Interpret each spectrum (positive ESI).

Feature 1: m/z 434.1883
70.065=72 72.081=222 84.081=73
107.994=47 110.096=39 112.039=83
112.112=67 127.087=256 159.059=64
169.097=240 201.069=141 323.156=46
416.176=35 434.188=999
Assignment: Ion C17H32N5O4S2+, likely [M+H]+ of C17H31N5O4S2; structure open. Confidence 0.85. Retention time: 1.1 min.
Peak assignments: 70.065: C4H8N+; 72.081: C4H10N+; 84.081: C5H10N+; 107.994: C2H6NS2+; 110.096: C7H12N+; 112.039: C5H6NO2+; 112.112: C7H14N+; 127.087: C6H11N2O+; 159.059: C6H11N2OS+; 169.097: C8H13N2O2+; 323.156: C12H27N4O2S2+; 416.176: C17H30N5O3S2+ loss of H2O; 434.188: C17H32N5O4S2+ precursor

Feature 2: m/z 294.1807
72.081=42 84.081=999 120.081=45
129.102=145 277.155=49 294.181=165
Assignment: [M+H]+ of C15H23N3O3; a weak lead is Lysylphenylalanine, NCCCCC(N)C(=O)NC(Cc1ccccc1)C(=O)O or something close to it. Confidence 0.58. Retention time: 1.1 min.
Peak assignments: 72.081: C4H10N+; 84.081: C5H10N+; 120.081: C8H10N+; 129.102: C6H13N2O+; 277.155: C15H21N2O3+ loss of NH3; 294.181: C15H24N3O3+ precursor
Structure candidates for C15H23N3O3 [M+H]+, most likely first: 58% Lysylphenylalanine, NCCCCC(N)C(=O)NC(Cc1ccccc1)C(=O)O; 6% phenylalanyllysine, NCCCCC(NC(=O)C(N)Cc1ccccc1)C(=O)O; 36% something else

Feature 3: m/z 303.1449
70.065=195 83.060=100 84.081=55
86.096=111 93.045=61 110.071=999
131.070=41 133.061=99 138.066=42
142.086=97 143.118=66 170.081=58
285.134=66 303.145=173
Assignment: [M+H]+ of C15H18N4O3; a weak lead is Histidinyl-Phenylalanine, NC(Cc1cnc[nH]1)C(=O)NC(Cc1ccccc1)C(=O)O or something close to it. Confidence 0.52. Retention time: 1.1 min.
Peak assignments: 70.065: C4H8N+; 83.060: C4H7N2+; 84.081: C5H10N+; 86.096: C5H12N+; 93.045: C5H5N2+; 110.071: C5H8N3+; 131.070: C6H11O3+; 133.061: C4H9N2O3+; 138.066: C6H8N3O+; 142.086: C7H12NO2+; 143.118: C7H15N2O+; 170.081: C8H12NO3+; 285.134: C15H17N4O2+ loss of H2O; 303.145: C15H19N4O3+ precursor
Structure candidates for C15H18N4O3 [M+H]+, most likely first: 34% Histidinyl-Phenylalanine, NC(Cc1cnc[nH]1)C(=O)NC(Cc1ccccc1)C(=O)O; 5% Phe-his, NC(Cc1ccccc1)C(=O)NC(Cc1cnc[nH]1)C(=O)O; 61% something else

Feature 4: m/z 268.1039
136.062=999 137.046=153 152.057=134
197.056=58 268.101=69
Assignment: [M+H]+ of C10H13N5O4; best candidate, uncertain: Adenosine, Nc1ncnc2c1ncn2C1OC(CO)C(O)C1O. Confidence 0.68. Retention time: 1.1 min.
Peak assignments: 136.062: C5H6N5+; 137.046: C5H5N4O+; 152.057: C5H6N5O+; 197.056: C8H9N2O4+ loss of C2H5N3; 268.101: C10H14N5O4+ precursor
Structure candidates for C10H13N5O4 [M+H]+, most likely first: 68% Adenosine, Nc1ncnc2c1ncn2C1OC(CO)C(O)C1O; 32% something else

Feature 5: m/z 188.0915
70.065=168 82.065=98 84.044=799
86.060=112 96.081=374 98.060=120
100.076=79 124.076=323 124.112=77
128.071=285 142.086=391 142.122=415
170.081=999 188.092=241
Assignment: Ion C8H14NO4+, likely [M+H]+ of C8H13NO4; structure open. Confidence 0.82. Retention time: 1.1 min.
Peak assignments: 70.065: C4H8N+; 82.065: C5H8N+; 84.044: C4H6NO+; 86.060: C4H8NO+; 96.081: C6H10N+ loss of C2H4O4; 98.060: C5H8NO+ loss of C3H6O3; 100.076: C5H10NO+ loss of C3H4O3; 124.076: C7H10NO+ loss of CH2O2 + H2O; 128.071: C6H10NO2+ loss of C2H4O2; 142.086: C7H12NO2+ loss of CH2O2; 170.081: C8H12NO3+ loss of H2O; 188.092: C8H14NO4+ precursor

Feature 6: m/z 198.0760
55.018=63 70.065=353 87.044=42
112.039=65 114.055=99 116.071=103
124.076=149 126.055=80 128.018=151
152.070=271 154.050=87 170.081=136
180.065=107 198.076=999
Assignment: [M+H-H2O]+ of C9H13NO5; best candidate, uncertain: Succinyl-L-proline, O=C(O)CCC(=O)N1CCCC1C(=O)O. Confidence 0.50. Retention time: 1.1 min.
Peak assignments: 55.018: C3H3O+; 70.065: C4H8N+; 87.044: C4H7O2+; 112.039: C5H6NO2+ loss of C4H6O2; 114.055: C5H8NO2+ loss of C4H4O2; 116.071: C5H10NO2+ loss of C4H2O2; 124.076: C7H10NO+ loss of C2H2O3; 126.055: C6H8NO2+ loss of C3H4O2; 152.070: C8H10NO2+ loss of CH2O2; 154.050: C7H8NO3+ loss of C2H4O; 170.081: C8H12NO3+ loss of CO; 180.065: C9H10NO3+ loss of H2O; 198.076: C9H12NO4+ precursor
Structure candidates for C9H13NO5 [M+H-H2O]+, most likely first: 50% Succinyl-L-proline, O=C(O)CCC(=O)N1CCCC1C(=O)O; 50% something else

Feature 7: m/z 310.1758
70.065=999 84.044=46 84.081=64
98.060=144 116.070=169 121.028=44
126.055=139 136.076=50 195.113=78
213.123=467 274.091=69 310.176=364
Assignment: Likely Pro-Pro-Pro, O=C(O)C1CCCN1C(=O)C1CCCN1C(=O)C1CCCN1 or a close isomer (C15H23N3O4, [M+H]+). Class: Polypeptides. Confidence 0.78. Retention time: 1.1 min.
Peak assignments: 70.065: C4H8N+; 84.044: C4H6NO+; 84.081: C5H10N+; 98.060: C5H8NO+; 116.070: C5H10NO2+; 121.028: C7H5O2+; 126.055: C6H8NO2+; 136.076: C8H10NO+; 195.113: C10H15N2O2+; 213.123: C10H17N2O3+ loss of C5H7NO; 310.176: C15H24N3O4+ precursor
Structure candidates for C15H23N3O4 [M+H]+, most likely first: 78% Pro-Pro-Pro, O=C(O)C1CCCN1C(=O)C1CCCN1C(=O)C1CCCN1; 22% something else

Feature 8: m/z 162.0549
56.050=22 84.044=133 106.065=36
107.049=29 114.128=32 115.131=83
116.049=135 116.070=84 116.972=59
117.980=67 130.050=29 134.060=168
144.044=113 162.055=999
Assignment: [M+H]+ of C9H7NO2; best candidate, uncertain: Jineol, Oc1cnc2c(O)cccc2c1. Retention time: 1.2 min.

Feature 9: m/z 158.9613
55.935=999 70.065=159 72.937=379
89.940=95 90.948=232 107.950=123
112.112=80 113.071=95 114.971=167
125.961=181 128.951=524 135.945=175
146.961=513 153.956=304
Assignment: Reads as inorganic or metal-containing ion. Confidence 0.80. Retention time: 1.2 min.

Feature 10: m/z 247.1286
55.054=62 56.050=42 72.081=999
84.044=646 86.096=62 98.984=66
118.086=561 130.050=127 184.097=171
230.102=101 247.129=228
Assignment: Likely gamma-glutamylvaline, CC(C)C(NC(=O)CCC(N)C(=O)O)C(=O)O (C10H18N2O5, [M+H]+). Class: Carboxylic acids and derivatives. Confidence 0.71. Retention time: 1.3 min.
Peak assignments: 55.054: C4H7+; 56.050: C3H6N+; 72.081: C4H10N+ valine immonium; 84.044: C4H6NO+; 86.096: C5H12N+; 118.086: C5H12NO2+ (piece *NC(C(=O)O)C(C)C); 130.050: C5H8NO3+ (piece *C(=O)CCC(N)C(=O)O); 184.097: C9H14NO3+ loss of CH5NO2; 230.102: C10H16NO5+ loss of NH3; 247.129: C10H19N2O5+ precursor
Structure candidates for C10H18N2O5 [M+H]+, most likely first: 71% gamma-glutamylvaline, CC(C)C(NC(=O)CCC(N)C(=O)O)C(=O)O; 4% 2-amino-5-[[(1S)-1-carboxybutyl]amino]-5-oxopentanoic acid, CCCC(NC(=O)CCC(N)C(=O)O)C(=O)O; 25% something else

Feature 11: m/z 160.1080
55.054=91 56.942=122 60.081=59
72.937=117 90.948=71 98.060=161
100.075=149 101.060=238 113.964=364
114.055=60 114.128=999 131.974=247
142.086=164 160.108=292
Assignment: Ion C6H14N3O2+, likely [M+H]+ of C6H13N3O2; structure open. Some main peaks are unassigned, so the spectrum may be mixed. Retention time: 1.3 min.

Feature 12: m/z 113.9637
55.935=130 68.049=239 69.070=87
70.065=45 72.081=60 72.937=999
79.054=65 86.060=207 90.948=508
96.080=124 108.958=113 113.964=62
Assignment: Reads as iron adduct ion (FeC2H4NO+). Confidence 0.97. Retention time: 1.4 min.

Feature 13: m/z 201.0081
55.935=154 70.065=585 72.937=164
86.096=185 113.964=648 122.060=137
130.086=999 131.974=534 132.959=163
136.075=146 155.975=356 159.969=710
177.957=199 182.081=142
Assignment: Reads as inorganic or metal-containing ion. Confidence 0.80. Retention time: 1.4 min.

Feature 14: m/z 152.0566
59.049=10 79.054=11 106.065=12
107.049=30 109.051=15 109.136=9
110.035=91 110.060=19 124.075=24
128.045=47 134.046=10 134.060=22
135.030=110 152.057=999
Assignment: Ion formula C5H6N5O+; adduct and structure open. A better scan would help confirm this. Confidence 0.98. Retention time: 1.5 min.
Peak assignments: 109.051: C4H5N4+ loss of HNCO; 110.035: C4H4N3O+ loss of CH2N2; 134.046: C5H4N5+ loss of H2O; 135.030: C5H3N4O+ loss of NH3; 152.057: C5H6N5O+ precursor

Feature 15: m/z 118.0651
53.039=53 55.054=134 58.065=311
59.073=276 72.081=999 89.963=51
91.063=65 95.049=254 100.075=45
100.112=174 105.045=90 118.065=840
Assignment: Ion formula C8H8N+; adduct and structure open. Retention time: 1.5 min.

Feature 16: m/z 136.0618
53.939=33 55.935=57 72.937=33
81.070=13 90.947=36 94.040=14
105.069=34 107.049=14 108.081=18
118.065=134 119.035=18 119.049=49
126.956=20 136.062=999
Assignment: Ion formula probably C5H6N5+. Retention time: 1.6 min.

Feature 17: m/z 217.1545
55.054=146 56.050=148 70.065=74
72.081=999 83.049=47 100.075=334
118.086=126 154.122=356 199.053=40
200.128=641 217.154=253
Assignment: [M+H]+ of C10H20N2O3; best candidate, uncertain: 2-(5-aminopentanoylamino)-3-methylbutanoic acid, CC(C)C(NC(=O)CCCCN)C(=O)O. Class: Carboxylic acids and derivatives. Confidence 0.62. Retention time: 1.6 min.
Peak assignments: 55.054: C4H7+; 56.050: C3H6N+; 70.065: C4H8N+; 72.081: C4H10N+; 83.049: C5H7O+; 100.075: C5H10NO+; 118.086: C5H12NO2+ loss of C5H9NO; 154.122: C9H16NO+ loss of CH5NO2; 200.128: C10H18NO3+ loss of NH3; 217.154: C10H21N2O3+ precursor
Structure candidates for C10H20N2O3 [M+H]+, most likely first: 62% 2-(5-aminopentanoylamino)-3-methylbutanoic acid, CC(C)C(NC(=O)CCCCN)C(=O)O; 5% 2-(5-aminopentanoylamino)pentanoic acid, CCCC(NC(=O)CCCCN)C(=O)O; 33% something else

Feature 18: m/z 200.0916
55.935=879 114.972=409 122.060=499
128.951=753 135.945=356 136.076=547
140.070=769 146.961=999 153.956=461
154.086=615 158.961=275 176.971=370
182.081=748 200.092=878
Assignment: Ion formula C9H14NO4+; adduct and structure open. A better scan would help confirm this. Retention time: 1.7 min.

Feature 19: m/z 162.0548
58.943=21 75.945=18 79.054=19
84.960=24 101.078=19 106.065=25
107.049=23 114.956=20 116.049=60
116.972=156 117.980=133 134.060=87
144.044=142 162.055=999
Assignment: Ion C9H8NO2+, likely [M+H]+ of C9H7NO2; structure open. Retention time: 1.7 min.

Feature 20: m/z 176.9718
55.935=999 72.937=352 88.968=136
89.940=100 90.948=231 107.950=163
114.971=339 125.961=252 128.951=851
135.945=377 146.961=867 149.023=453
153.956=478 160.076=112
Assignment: Reads as inorganic or metal-containing ion. Confidence 0.80. Retention time: 1.8 min.

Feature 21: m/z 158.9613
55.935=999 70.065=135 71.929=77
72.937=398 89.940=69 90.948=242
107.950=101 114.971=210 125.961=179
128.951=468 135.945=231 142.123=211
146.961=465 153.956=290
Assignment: Reads as inorganic or metal-containing ion. Confidence 0.80. Retention time: 1.8 min.

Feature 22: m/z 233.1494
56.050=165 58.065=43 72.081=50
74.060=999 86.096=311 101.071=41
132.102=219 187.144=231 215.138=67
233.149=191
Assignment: Ion C10H21N2O4+, likely [M+H]+ of C10H20N2O4; structure open. Confidence 0.99. Retention time: 1.8 min.
Peak assignments: 56.050: C3H6N+; 58.065: C3H8N+; 72.081: C4H10N+; 74.060: C3H8NO+; 86.096: C5H12N+; 101.071: C4H9N2O+; 132.102: C6H14NO2+; 187.144: C9H19N2O2+ loss of CH2O2; 215.138: C10H19N2O3+ loss of H2O; 233.149: C10H21N2O4+ precursor
Structure candidates for C10H20N2O4 [M+H]+, most likely first: 30% Threonylleucine, CC(C)CC(NC(=O)C(N)C(C)O)C(=O)O; 10% Thr-Ile, CCC(C)C(NC(=O)C(N)C(C)O)C(=O)O; 60% something else

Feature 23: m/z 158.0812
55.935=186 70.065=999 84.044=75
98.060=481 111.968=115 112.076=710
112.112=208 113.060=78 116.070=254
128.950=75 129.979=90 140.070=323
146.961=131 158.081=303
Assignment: Likely N-acetylproline, CC(=O)N1CCCC1C(=O)O (C7H11NO3, [M+H]+). Confidence 0.82. Retention time: 1.9 min.
Peak assignments: 70.065: C4H8N+ pyrrolinium (proline/pyrrolidine immonium); 84.044: C4H6NO+ loss of C3H6O2; 98.060: C5H8NO+ loss of C2H4O2; 112.076: C6H10NO+ loss of CH2O2; 113.060: C6H9O2+ loss of CH3NO; 116.070: C5H10NO2+ loss of C2H2O; 140.070: C7H10NO2+ loss of H2O; 158.081: C7H12NO3+ precursor
Structure candidates for C7H11NO3 [M+H]+, most likely first: 82% N-acetylproline, CC(=O)N1CCCC1C(=O)O; 18% something else

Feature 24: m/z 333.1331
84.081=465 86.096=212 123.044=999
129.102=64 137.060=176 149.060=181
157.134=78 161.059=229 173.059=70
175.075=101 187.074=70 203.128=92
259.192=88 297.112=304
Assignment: Neutral losses: 2 H2O to 297.112. Low-mass fragments fit 157.134 C8H17N2O+, 129.102 C6H13N2O+, 123.044 C7H7O2+, 86.096 C5H12N+, 84.081 C5H10N+. Often a marker: 86.096 (leucine or isoleucine immonium), 84.081 (lysine or pipecolate immonium); isomers are possible. No formula scored well. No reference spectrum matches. Retention time: 1.9 min.

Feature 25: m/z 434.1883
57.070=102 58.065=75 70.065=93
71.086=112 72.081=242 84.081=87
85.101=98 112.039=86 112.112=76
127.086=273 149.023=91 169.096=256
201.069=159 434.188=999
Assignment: Ion formula probably C17H32N5O4S2+. Confidence 0.64. Retention time: 1.9 min.
Peak assignments: 57.070: C4H9+; 58.065: C3H8N+; 70.065: C4H8N+; 71.086: C5H11+; 72.081: C4H10N+; 84.081: C5H10N+; 85.101: C6H13+; 112.039: C5H6NO2+; 112.112: C7H14N+; 127.086: C6H11N2O+; 149.023: C8H5O3+; 169.096: C8H13N2O2+; 201.069: C8H13N2O2S+; 434.188: C17H32N5O4S2+ precursor

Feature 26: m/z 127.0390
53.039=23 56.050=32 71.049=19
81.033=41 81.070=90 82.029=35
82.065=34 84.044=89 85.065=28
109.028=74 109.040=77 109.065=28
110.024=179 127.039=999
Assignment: Ion formula C6H7O3+; adduct and structure open. Retention time: 1.9 min.

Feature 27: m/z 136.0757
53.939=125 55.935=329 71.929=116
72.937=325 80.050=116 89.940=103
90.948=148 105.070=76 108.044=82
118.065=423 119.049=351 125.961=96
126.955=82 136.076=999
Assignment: Ion formula C8H10NO+; adduct and structure open. May be an in-source fragment. Retention time: 1.9 min.

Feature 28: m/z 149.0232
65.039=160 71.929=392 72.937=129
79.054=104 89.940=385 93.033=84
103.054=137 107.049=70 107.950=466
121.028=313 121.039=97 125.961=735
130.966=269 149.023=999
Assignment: Reads as inorganic or metal-containing ion. Confidence 0.80. Retention time: 2.0 min.

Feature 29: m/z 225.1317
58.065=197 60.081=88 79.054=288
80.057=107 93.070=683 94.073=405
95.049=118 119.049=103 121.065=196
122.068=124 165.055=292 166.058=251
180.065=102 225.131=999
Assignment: Neutral losses: C3H9N to 166.058. Low-mass fragments fit 121.065 C8H9O+, 95.049 C6H7O+, 93.070 C7H9+, 79.054 C6H7+, 60.081 C3H10N+, 58.065 C3H8N+. No formula scored well. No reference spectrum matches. Retention time: 2.0 min.

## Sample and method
Source: Mus musculus
MS platform: Q Exactive
Preparation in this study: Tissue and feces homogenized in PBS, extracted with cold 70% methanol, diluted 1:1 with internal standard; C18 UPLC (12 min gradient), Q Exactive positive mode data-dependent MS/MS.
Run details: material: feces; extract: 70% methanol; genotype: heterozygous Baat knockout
Data set: BAAT knockout mouse metabolome
